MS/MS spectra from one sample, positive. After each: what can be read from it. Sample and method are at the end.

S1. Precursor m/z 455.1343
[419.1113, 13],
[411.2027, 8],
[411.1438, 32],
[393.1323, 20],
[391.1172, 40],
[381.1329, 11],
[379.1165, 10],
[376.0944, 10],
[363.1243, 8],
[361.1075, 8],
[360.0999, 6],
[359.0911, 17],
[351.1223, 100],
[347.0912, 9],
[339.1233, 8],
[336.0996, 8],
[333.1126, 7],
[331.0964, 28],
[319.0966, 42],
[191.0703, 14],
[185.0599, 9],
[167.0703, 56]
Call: Best ion formula, uncertain: C24H23O9+. RT = 331 s.
Peak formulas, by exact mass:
- 419.1113 = C24H19O7+
- 411.1438 = C23H23O7+
- 393.1323 = C23H21O6+
- 391.1172 = C23H19O6+
- 381.1329 = C22H21O6+
- 379.1165 = C22H19O6+
- 363.1243 = C22H19O5+
- 361.1075 = C22H17O5+
- 359.0911 = C22H15O5+
- 351.1223 = C21H19O5+
- 347.0912 = C21H15O5+
- 339.1233 = C20H19O5+
- 333.1126 = C21H17O4+
- 331.0964 = C21H15O4+
- 319.0966 = C20H15O4+
- 191.0703 = C11H11O3+
- 185.0599 = C12H9O2+
- 167.0703 = C9H11O3+

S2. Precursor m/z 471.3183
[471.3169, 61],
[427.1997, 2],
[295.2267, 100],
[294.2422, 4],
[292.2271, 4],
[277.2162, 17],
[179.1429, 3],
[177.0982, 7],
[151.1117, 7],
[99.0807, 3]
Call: Tentative formulas, best first: C23H43N4O6+ 0.09. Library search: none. RT = 329 s

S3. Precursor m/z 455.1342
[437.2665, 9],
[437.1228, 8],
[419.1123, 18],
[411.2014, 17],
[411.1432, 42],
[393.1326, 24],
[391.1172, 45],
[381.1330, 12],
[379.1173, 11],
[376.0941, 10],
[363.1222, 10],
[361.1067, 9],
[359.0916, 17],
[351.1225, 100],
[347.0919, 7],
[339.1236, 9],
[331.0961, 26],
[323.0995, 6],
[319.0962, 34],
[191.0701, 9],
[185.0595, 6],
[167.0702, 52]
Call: Best ion formula, uncertain: C24H23O9+. RT = 329 s.
Peak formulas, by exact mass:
- 437.1228 = C24H21O8+
- 419.1123 = C24H19O7+
- 411.1432 = C23H23O7+
- 393.1326 = C23H21O6+
- 391.1172 = C23H19O6+
- 381.1330 = C22H21O6+
- 379.1173 = C22H19O6+
- 363.1222 = C22H19O5+
- 361.1067 = C22H17O5+
- 359.0916 = C22H15O5+
- 351.1225 = C21H19O5+
- 347.0919 = C21H15O5+
- 339.1236 = C20H19O5+
- 331.0961 = C21H15O4+
- 319.0962 = C20H15O4+
- 191.0701 = C11H11O3+
- 185.0595 = C12H9O2+
- 167.0702 = C9H11O3+

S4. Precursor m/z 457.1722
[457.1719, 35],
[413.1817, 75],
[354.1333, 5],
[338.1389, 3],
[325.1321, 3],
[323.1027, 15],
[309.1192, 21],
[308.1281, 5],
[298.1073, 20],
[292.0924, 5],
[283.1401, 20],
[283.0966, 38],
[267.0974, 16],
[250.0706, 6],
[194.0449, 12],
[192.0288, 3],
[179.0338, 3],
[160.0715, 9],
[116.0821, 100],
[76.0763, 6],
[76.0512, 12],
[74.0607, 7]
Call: Mass differences fit CO2 to 413.1817. Fragments with one fitting formula: 76.0763 C3H10NO+, 74.0607 C3H8NO+. Tentative formulas, best first: C22H25N4O7+ 0.32. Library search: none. RT = 325 s

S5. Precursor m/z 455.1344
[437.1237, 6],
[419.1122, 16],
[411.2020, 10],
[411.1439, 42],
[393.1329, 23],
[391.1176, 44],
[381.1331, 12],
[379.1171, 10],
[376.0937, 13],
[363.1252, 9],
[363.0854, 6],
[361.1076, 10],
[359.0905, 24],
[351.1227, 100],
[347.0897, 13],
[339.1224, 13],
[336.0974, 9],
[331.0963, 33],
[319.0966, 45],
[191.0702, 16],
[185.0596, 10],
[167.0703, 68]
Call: Best ion formula, uncertain: C24H23O9+. RT = 332 s.
Peak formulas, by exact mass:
- 437.1237 = C24H21O8+
- 419.1122 = C24H19O7+
- 411.1439 = C23H23O7+
- 393.1329 = C23H21O6+
- 391.1176 = C23H19O6+
- 381.1331 = C22H21O6+
- 379.1171 = C22H19O6+
- 376.0937 = C22H16O6+•
- 363.0854 = C21H15O6+
- 361.1076 = C22H17O5+
- 359.0905 = C22H15O5+
- 351.1227 = C21H19O5+
- 339.1224 = C20H19O5+
- 331.0963 = C21H15O4+
- 319.0966 = C20H15O4+
- 191.0702 = C11H11O3+
- 185.0596 = C12H9O2+
- 167.0703 = C9H11O3+

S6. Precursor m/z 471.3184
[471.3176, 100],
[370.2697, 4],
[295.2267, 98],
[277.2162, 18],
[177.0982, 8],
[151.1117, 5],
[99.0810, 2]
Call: Tentative formulas, best first: C23H43N4O6+ 0.16. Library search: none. RT = 324 s

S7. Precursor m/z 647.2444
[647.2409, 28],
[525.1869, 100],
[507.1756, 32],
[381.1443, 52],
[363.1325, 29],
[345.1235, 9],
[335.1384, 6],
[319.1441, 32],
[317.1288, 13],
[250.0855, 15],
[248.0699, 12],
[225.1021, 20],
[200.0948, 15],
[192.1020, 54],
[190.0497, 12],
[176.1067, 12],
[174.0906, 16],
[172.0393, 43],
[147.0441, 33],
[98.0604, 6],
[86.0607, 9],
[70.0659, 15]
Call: Fragments with one fitting formula: 98.0604 C5H8NO+, 86.0607 C4H8NO+, 70.0659 C4H8N+. Tentative formulas, best first: C31H39N2O13+ 0.13. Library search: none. RT = 325 s

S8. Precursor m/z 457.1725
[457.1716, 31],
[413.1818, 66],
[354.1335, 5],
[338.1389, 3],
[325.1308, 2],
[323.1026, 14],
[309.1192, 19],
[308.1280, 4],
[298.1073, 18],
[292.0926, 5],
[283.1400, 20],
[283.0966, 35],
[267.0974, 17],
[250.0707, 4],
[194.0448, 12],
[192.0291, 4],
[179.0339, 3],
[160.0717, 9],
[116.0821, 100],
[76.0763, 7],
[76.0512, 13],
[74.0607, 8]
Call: Mass differences fit CO2 to 413.1818. Fragments with one fitting formula: 76.0763 C3H10NO+, 74.0607 C3H8NO+. Tentative formulas, best first: C22H25N4O7+ 0.18. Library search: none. RT = 324 s

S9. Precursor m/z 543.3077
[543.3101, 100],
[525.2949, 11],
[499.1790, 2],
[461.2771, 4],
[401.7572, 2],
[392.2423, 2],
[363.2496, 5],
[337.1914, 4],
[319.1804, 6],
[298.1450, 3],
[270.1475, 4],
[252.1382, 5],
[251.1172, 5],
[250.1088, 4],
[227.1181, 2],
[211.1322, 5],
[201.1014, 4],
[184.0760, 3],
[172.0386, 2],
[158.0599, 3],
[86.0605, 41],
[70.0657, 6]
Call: Fragments with one fitting formula: 86.0605 C4H8NO+, 70.0657 C4H8N+. Tentative formulas, best first: C30H43N2O7+ 0.49. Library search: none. RT = 325 s

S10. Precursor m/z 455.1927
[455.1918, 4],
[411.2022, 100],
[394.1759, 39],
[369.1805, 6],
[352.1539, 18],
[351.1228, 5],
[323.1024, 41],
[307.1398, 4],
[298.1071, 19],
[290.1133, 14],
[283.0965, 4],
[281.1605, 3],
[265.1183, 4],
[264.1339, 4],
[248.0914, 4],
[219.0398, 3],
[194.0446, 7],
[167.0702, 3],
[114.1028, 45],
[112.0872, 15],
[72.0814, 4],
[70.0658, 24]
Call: Mass differences fit CO2 to 411.2022. Fragments with one fitting formula: 70.0658 C4H8N+. Tentative formulas, best first: C23H27N4O6+ 0.31. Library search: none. RT = 326 s

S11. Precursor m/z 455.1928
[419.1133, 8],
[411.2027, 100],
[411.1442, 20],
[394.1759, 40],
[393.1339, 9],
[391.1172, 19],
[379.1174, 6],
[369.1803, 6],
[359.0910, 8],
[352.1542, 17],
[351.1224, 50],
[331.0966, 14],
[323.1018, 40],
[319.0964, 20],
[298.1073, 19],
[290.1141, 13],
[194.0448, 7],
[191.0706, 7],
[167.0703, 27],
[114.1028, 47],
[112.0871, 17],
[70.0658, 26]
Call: Mass differences fit CO2 to 411.2027. Fragments with one fitting formula: 112.0871 C5H10N3+, 70.0658 C4H8N+. Tentative formulas, best first: C23H27N4O6+ 0.32. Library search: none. RT = 327 s

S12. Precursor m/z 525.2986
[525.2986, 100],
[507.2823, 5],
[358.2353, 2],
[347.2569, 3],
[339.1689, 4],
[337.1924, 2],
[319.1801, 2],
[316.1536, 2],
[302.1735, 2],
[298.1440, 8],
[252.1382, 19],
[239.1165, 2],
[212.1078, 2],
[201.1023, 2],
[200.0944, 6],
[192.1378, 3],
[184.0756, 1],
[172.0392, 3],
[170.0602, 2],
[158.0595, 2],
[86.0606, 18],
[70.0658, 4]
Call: Best ion formula, uncertain: C30H41N2O6+. RT = 331 s.
Peak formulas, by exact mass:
- 525.2986 = precursor
- 347.2569 = C22H35O3+
- 339.1689 = C20H23N2O3+
- 337.1924 = C21H25N2O2+
- 319.1801 = C21H23N2O+
- 316.1536 = C18H22NO4+
- 298.1440 = C18H20NO3+
- 252.1382 = C17H18NO+
- 212.1078 = C14H14NO+
- 201.1023 = C12H13N2O+
- 200.0944 = C12H12N2O+•
- 192.1378 = C12H18NO+
- 184.0756 = C12H10NO+
- 172.0392 = C10H6NO2+
- 170.0602 = C11H8NO+
- 158.0595 = C10H8NO+
- 86.0606 = C4H8NO+
- 70.0658 = C4H8N+

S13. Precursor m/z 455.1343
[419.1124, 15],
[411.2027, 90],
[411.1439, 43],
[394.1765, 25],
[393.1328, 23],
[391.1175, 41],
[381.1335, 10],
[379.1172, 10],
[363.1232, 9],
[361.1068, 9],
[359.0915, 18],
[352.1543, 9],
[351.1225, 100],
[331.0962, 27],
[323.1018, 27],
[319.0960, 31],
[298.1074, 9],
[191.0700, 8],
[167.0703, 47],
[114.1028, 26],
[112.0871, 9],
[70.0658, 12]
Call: Mass differences fit 2 H2O to 419.1124, CO2 to 411.1439, CH2O2 + H2O to 391.1175, C2H2O3 to 381.1335. Fragments with one fitting formula: 70.0658 C4H8N+. No formula scored well. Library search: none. RT = 328 s

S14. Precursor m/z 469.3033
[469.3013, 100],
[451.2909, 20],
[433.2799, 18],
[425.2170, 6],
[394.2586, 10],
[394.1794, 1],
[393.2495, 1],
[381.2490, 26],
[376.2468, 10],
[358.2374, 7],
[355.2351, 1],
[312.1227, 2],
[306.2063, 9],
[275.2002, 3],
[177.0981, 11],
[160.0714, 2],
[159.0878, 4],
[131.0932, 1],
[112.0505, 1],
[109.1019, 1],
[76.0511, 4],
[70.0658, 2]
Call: Fragments with one fitting formula: 109.1019 C8H13+, 70.0658 C4H8N+. Tentative formulas, best first: C23H41N4O6+ 0.18. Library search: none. RT = 332 s

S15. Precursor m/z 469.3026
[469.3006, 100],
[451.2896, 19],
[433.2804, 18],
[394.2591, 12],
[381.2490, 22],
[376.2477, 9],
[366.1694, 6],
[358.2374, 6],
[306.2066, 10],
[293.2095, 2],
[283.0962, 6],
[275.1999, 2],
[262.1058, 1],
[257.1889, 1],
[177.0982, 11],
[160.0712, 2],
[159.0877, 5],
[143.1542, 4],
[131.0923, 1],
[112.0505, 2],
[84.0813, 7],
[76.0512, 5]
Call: Mass differences fit 2 H2O to 433.2804. Fragments with one fitting formula: 143.1542 C8H19N2+, 112.0505 C4H6N3O+, 84.0813 C5H10N+. Tentative formulas, best first: C23H41N4O6+ 0.44. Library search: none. RT = 328 s

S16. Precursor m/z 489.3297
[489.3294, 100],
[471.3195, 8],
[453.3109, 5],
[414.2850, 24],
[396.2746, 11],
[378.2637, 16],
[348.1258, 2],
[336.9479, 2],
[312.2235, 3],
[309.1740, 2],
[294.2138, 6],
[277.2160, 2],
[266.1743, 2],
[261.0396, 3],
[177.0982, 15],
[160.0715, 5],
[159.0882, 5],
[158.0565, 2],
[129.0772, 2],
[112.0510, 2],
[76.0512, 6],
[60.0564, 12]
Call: Mass differences fit H2O to 471.3195. No formula scored well. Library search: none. RT = 331 s

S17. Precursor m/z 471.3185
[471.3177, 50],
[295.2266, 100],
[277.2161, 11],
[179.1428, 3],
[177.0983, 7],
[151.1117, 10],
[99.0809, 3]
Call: Tentative formulas, best first: C23H43N4O6+ 0.13. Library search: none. RT = 330 s

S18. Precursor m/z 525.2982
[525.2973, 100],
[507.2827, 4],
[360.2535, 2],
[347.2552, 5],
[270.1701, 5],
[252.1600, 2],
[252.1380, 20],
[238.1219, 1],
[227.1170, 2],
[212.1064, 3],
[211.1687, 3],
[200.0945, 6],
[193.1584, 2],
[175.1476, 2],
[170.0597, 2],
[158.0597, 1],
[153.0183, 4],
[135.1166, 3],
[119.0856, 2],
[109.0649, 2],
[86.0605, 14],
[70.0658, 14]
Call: Best ion formula, uncertain: C30H41N2O6+. This scan alone may not settle the call. RT = 323 s.
Peak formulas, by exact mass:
- 525.2973 = precursor
- 360.2535 = C22H34NO3+
- 270.1701 = C14H24NO4+
- 252.1600 = C14H22NO3+
- 252.1380 = C17H18NO+
- 238.1219 = C16H16NO+
- 227.1170 = C14H15N2O+
- 212.1064 = C14H14NO+
- 211.1687 = C13H23O2+
- 200.0945 = C12H12N2O+•
- 193.1584 = C13H21O+
- 175.1476 = C13H19+
- 170.0597 = C11H8NO+
- 158.0597 = C10H8NO+
- 153.0183 = C7H5O4+
- 135.1166 = C10H15+
- 119.0856 = C9H11+
- 109.0649 = C7H9O+
- 86.0605 = C4H8NO+
- 70.0658 = C4H8N+

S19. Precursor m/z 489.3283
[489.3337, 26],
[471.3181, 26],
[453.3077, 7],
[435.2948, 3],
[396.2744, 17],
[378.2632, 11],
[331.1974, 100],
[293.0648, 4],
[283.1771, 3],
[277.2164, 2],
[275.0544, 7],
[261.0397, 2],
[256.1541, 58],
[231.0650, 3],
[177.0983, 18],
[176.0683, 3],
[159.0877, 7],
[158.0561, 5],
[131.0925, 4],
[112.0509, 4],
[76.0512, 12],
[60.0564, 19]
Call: Mass differences fit H2O to 471.3181. Tentative formulas, best first: C23H45N4O7+ 0.47. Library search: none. RT = 326 s

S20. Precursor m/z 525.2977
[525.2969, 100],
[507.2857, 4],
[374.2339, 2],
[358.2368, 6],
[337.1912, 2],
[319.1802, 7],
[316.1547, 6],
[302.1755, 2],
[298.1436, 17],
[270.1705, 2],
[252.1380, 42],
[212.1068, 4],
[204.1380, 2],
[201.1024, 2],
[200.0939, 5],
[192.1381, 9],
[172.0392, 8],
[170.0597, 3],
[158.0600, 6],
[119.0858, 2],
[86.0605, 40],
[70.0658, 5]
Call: Best ion formula, uncertain: C30H41N2O6+. RT = 332 s.
Peak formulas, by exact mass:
- 525.2969 = precursor
- 507.2857 = C30H39N2O5+
- 374.2339 = C22H32NO4+
- 358.2368 = C22H32NO3+
- 337.1912 = C21H25N2O2+
- 319.1802 = C21H23N2O+
- 316.1547 = C18H22NO4+
- 302.1755 = C18H24NO3+
- 298.1436 = C18H20NO3+
- 270.1705 = C14H24NO4+
- 252.1380 = C17H18NO+
- 212.1068 = C14H14NO+
- 204.1380 = C13H18NO+
- 201.1024 = C12H13N2O+
- 200.0939 = C12H12N2O+•
- 192.1381 = C12H18NO+
- 172.0392 = C10H6NO2+
- 170.0597 = C11H8NO+
- 158.0600 = C10H8NO+
- 119.0858 = C9H11+
- 86.0605 = C4H8NO+
- 70.0658 = C4H8N+

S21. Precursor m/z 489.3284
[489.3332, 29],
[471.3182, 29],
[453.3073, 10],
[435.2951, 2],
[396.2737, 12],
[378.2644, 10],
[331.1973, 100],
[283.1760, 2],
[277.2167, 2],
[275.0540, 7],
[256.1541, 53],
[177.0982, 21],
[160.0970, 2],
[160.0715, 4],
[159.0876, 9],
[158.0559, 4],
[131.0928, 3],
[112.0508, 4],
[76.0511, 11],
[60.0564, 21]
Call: Mass differences fit H2O to 471.3182. Tentative formulas, best first: C23H45N4O7+ 0.52. The first would be C23H44N4O7 as [M+H]+. If C23H45N4O7+: peaks explained: 471.3182 C23H43N4O6+, 453.3073 C23H41N4O5+, 396.2737 C22H38NO5+, 378.2644 C22H36NO4+, 331.1973 C14H27N4O5+, 256.1541 C13H22NO4+, 177.0982 C5H13N4O3+, 160.0715 C5H10N3O3+, 159.0876 C5H11N4O2+. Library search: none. RT = 325 s

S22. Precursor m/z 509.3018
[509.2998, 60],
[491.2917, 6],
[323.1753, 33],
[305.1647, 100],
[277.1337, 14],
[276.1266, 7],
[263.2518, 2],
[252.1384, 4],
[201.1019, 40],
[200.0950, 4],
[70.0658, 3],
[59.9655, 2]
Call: Tentative formulas, best first: C30H41N2O5+ 0.58. The first would be C30H40N2O5 as [M+H]+. If C30H41N2O5+: peaks explained: 491.2917 C30H39N2O4+, 323.1753 C20H23N2O2+, 305.1647 C20H21N2O+, 277.1337 C18H17N2O+, 201.1019 C12H13N2O+. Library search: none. RT = 328 s

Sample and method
Organism or sample type: Indigofera suffruticosa
Instrument: Orbitrap Fusion
Run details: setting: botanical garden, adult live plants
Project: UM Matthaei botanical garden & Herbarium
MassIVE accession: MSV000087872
